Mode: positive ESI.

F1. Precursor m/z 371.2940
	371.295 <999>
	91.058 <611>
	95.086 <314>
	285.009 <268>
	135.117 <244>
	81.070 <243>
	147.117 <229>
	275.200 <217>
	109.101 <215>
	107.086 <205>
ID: The ion is C25H39O2+. Observed at 406 s.
Annotated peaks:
81.070 = C6H9+
95.086 = C7H11+
107.086 = C8H11+
109.101 = C8H13+
135.117 = C10H15+
147.117 = C11H15+
371.295 = C25H39O2+ (precursor)

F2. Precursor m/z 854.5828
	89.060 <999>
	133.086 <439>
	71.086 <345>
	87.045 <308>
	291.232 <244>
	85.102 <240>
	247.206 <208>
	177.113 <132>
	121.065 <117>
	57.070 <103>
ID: Tentatively CCCCCCCCCc1ccc(OCCOCCOCCOCCOCCOCCOCCOCCOCCOCCOCCOCCOCCOCCO)cc1 or a related isomer (C43H80O15, [M+NH4]+). Observed at 408 s.
Ranked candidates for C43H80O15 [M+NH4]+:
CCCCCCCCCc1ccc(OCCOCCOCCOCCOCCOCCOCCOCCOCCOCCOCCOCCOCCOCCO)cc1: 0.33
CCC(C)CCC(CC)c1ccc(OCCOCCOCCOCCOCCOCCOCCOCCOCCOCCOCCOCCOCCOCCO)cc1: 0.06
CCCCCCC(C)(C)c1ccc(OCCOCCOCCOCCOCCOCCOCCOCCOCCOCCOCCOCCOCCOCCO)cc1: 0.04
something else: 0.57
Annotated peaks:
57.070 = C4H9+
71.086 = C5H11+
85.102 = C6H13+
87.045 = C4H7O2+
89.060 = C4H9O2+
121.065 = C8H9O+
133.086 = C6H13O3+
177.113 = C8H17O4+
247.206 = C17H27O+
291.232 = C19H31O2+

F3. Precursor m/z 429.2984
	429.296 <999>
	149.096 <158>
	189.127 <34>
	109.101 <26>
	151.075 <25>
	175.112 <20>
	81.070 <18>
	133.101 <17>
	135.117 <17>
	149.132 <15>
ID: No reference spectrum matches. Candidate ion formulas, none certain: C27H41O4+ (71% of fragment height). Small ions: 149.132 C11H17+, 149.096 C10H13O+, 135.117 C10H15+, 109.101 C8H13+, 81.070 C6H9+. Observed at 402 s.

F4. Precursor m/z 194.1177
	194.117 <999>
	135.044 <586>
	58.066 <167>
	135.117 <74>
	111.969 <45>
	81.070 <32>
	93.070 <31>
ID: Tentatively (4-carboxyphenyl)methyl-trimethylazanium, C[N+](C)(C)Cc1ccc(C(=O)O)cc1 (C11H16NO2, [M]+). Observed at 400 s.
Ranked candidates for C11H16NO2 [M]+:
(4-carboxyphenyl)methyl-trimethylazanium, C[N+](C)(C)Cc1ccc(C(=O)O)cc1: 0.56
(3-carboxyphenyl)methyl-trimethylazanium, C[N+](C)(C)Cc1cccc(C(=O)O)c1: 0.06
something else: 0.38
Annotated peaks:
58.066 = C3H8N+
81.070 = C6H9+
93.070 = C7H9+
135.044 = C8H7O2+
135.117 = C10H15+
194.117 = C11H16NO2+ (precursor)

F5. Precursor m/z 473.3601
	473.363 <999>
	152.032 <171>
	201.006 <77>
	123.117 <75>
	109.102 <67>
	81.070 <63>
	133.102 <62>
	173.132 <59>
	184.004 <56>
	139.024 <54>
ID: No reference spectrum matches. Formula: undetermined. Small ions: 173.132 C13H17+, 133.102 C10H13+, 123.117 C9H15+, 109.102 C8H13+, 81.070 C6H9+. Observed at 402 s.

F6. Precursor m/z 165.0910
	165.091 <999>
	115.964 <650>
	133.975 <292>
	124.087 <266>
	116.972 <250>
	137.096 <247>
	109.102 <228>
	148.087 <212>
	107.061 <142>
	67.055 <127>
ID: Best ion formula, uncertain: C10H13O2+. Observed at 400 s.

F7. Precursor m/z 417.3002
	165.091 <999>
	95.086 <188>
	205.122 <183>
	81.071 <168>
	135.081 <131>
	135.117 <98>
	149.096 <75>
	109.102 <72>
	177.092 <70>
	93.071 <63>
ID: C26H41O4+; most likely C26H40O4 as [M+H]+. No structure assigned. Class: Prenol lipids. Observed at 398 s.
Ranked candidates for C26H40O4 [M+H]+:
CC(=CCCCCC(C)C(=O)O)CCCC1(C)CCc2c(C)c(O)c(C)c(C)c2O1: 0.05
CC(C)=CCCC(C)=CCOCCOCC1(C)CCc2c(C)c(O)c(C)c(C)c2O1: 0.05
something else: 0.90
Annotated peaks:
81.071 = C6H9+
93.071 = C7H9+
95.086 = C7H11+
109.102 = C8H13+
135.081 = C9H11O+
135.117 = C10H15+
149.096 = C10H13O+
165.091 = C10H13O2+
177.092 = C11H13O2+
205.122 = C13H17O2+

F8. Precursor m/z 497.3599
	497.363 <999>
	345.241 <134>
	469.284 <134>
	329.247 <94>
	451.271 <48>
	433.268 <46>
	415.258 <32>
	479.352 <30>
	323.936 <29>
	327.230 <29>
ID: Best ion formula, uncertain: C30H50NaO4+. This scan alone may not settle the call. Observed at 396 s.

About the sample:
Source: Rattus norvegicus
Instrument: Q Exactive
Preparation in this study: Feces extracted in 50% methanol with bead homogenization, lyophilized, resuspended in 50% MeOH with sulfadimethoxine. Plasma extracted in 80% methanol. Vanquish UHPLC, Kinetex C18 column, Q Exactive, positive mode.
Sample: time: time point 3; material: feces; extract: methanol-water methanol-water (1:1); method: C18 reverse phase, positive mode, Q Exactive; sleep: ad libitum; strain: Sprague Dawley; treatment: prebiotic diet (GOS and polydextrose); latitude and longitude as deposited: 42.06 N, 87.67 W
Dataset: ONR Primary - Stool and Plasma
MassIVE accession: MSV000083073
